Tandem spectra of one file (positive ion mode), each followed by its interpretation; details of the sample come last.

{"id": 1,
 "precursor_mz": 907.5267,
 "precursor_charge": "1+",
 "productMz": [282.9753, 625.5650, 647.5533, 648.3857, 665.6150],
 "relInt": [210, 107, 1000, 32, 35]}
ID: C47H81NaO13P+; most likely C47H81O13P as [M+Na]+. No structure assigned. Class: Glycerophospholipids. A better scan would help confirm this. Retention 45.4 min.

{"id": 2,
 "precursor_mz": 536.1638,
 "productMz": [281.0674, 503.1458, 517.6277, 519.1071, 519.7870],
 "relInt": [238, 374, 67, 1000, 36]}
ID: Reads as siloxane background ion. A better scan would help confirm this. Retention 46.2 min.

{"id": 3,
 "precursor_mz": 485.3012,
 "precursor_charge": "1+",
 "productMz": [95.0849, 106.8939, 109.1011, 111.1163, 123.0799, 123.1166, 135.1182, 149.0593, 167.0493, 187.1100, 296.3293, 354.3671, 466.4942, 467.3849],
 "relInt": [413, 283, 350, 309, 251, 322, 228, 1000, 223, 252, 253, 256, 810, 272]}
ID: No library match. Formula: undetermined. Small ions: 123.1166 C9H15+, 111.1163 C8H15+, 109.1011 C8H13+, 95.0849 C7H11+. Retention 45.4 min.

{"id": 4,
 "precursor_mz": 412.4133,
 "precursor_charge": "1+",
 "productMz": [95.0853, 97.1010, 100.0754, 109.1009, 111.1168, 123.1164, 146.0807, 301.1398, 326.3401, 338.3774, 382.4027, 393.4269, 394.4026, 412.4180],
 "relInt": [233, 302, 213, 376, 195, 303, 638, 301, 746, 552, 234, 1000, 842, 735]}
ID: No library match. Formula: undetermined. Precursor loses H2O to 394.4026, CH2O to 382.4027. Small ions: 146.0807 C6H12NO3+, 123.1164 C9H15+, 111.1168 C8H15+, 109.1009 C8H13+, 100.0754 C5H10NO+, 97.1010 C7H13+, 95.0853 C7H11+. Retention 46.4 min.

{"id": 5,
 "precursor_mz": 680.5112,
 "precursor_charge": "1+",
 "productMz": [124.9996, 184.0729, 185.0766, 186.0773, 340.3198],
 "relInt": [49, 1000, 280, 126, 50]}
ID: Likely the lipid PC 28:0 (C36H72NO8P, [M+H]+). The selected precursor is its M+2 isotope peak. Retention 45.7 min.

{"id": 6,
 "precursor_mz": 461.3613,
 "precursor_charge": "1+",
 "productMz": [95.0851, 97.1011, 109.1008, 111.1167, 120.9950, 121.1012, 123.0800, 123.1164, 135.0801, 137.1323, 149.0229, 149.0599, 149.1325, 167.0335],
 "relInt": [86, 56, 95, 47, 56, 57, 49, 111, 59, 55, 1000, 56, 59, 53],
 "ion": ["C7H11+", "C7H13+", "C8H13+", "C8H15+", "", "C9H13+", "C8H11O+", "C9H15+", "C9H11O+", "C10H17+", "C8H5O3+", "C9H9O2+", "C11H17+", "C8H7O4+"]}
ID: C29H49O4+; most likely C29H48O4 as [M+H]+. No structure assigned. Class: Benzene and substituted derivatives. Retention 46.8 min.
Ranked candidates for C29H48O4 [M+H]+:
- 19% 1-O-decyl 2-O-undecyl benzene-1,2-dicarboxylate, CCCCCCCCCCCOC(=O)c1ccccc1C(=O)OCCCCCCCCCC
- 7% 2-henicosoxycarbonylbenzoic acid, CCCCCCCCCCCCCCCCCCCCCOC(=O)c1ccccc1C(=O)O
- 3% 1-O-decyl 2-O-(9-methyldecyl) benzene-1,2-dicarboxylate, CCCCCCCCCCOC(=O)c1ccccc1C(=O)OCCCCCCCCC(C)C
- 71% none of these

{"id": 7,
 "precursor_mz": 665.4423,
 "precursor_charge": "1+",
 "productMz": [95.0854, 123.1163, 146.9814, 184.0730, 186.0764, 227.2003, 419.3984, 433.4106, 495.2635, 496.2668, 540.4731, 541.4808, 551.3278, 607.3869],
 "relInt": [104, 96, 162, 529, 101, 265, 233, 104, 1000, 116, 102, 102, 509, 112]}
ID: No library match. Formula: undetermined. Small ions: 123.1163 C9H15+, 95.0854 C7H11+. Retention 45.4 min.

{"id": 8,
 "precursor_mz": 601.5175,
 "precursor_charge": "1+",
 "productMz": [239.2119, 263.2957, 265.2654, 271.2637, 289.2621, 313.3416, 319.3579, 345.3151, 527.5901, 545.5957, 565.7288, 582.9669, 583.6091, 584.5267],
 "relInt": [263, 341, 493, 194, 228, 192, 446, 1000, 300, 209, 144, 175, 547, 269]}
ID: Tentative composition C39H69O4+. Retention 46.8 min.

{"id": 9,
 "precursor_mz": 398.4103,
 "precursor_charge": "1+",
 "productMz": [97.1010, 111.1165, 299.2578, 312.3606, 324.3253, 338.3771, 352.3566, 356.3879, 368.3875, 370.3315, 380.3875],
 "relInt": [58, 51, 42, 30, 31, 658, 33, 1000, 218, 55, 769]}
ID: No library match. Formula: undetermined. Small ions: 111.1165 C8H15+, 97.1010 C7H13+. Retention 46.3 min.

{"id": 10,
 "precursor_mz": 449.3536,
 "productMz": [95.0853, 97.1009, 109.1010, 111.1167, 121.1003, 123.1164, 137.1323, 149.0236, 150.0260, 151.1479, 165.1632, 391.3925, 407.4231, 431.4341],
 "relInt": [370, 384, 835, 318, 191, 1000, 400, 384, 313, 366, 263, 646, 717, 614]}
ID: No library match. Formula: undetermined. Small ions: 165.1632 C12H21+, 151.1479 C11H19+, 137.1323 C10H17+, 123.1164 C9H15+, 121.1003 C9H13+, 111.1167 C8H15+, 109.1010 C8H13+, 97.1009 C7H13+, 95.0853 C7H11+. Retention 46.0 min.

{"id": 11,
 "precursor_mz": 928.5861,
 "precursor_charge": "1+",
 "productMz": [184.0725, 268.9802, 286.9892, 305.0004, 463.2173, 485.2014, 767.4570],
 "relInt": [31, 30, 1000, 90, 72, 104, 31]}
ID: A weak lead: PI 40:6, C49H83O13P, [M+NH4]+. A better scan would help confirm this. Retention 46.3 min.

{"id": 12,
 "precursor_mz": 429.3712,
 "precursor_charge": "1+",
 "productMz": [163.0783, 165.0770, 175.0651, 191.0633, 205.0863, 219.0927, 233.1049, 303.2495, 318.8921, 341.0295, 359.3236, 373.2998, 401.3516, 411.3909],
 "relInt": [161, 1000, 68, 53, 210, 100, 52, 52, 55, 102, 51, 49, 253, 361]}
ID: Ion formula C29H49O2+; adduct and structure open. A better scan would help confirm this. Some main peaks are unassigned, so the spectrum may be mixed. Retention 46.0 min.

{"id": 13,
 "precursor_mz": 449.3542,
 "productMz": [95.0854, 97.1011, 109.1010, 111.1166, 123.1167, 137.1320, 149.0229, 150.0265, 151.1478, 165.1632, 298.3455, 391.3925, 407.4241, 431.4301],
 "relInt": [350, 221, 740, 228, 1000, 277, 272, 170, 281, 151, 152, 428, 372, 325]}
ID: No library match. Formula: undetermined. Small ions: 165.1632 C12H21+, 151.1478 C11H19+, 137.1320 C10H17+, 123.1167 C9H15+, 111.1166 C8H15+, 109.1010 C8H13+, 97.1011 C7H13+, 95.0854 C7H11+. Retention 45.0 min.

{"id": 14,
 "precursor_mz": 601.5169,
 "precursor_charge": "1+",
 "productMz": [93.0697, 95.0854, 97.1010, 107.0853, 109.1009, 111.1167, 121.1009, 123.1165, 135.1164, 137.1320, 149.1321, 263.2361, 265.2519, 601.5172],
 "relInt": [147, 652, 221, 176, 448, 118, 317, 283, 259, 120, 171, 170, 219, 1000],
 "ion": ["C7H9+", "C7H11+", "C7H13+", "C8H11+", "C8H13+", "C8H15+", "C9H13+", "C9H15+", "C10H15+", "C10H17+", "C11H17+", "C18H31O+", "C18H33O+", "C39H69O4+ (precursor)"]}
ID: C39H69O4+; most likely C39H70O5 as [M+H-H2O]+. No structure assigned. Retention 45.8 min.

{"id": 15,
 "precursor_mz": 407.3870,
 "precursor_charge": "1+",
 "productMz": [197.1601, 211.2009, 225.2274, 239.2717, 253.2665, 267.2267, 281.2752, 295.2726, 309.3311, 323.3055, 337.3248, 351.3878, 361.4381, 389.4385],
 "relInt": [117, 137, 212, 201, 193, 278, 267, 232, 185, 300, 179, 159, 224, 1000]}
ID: Ion formula C27H51O2+; adduct and structure open. A better scan would help confirm this. Some main peaks are unassigned, so the spectrum may be mixed. Retention 46.1 min.

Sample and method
Organism: Homo sapiens
Mass spectrometer: LTQ Orbitrap Velos
Method: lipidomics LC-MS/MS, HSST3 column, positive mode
Material: primary lung fibroblasts
Time: 24 h
Treatment: mock infection (control)
Dataset: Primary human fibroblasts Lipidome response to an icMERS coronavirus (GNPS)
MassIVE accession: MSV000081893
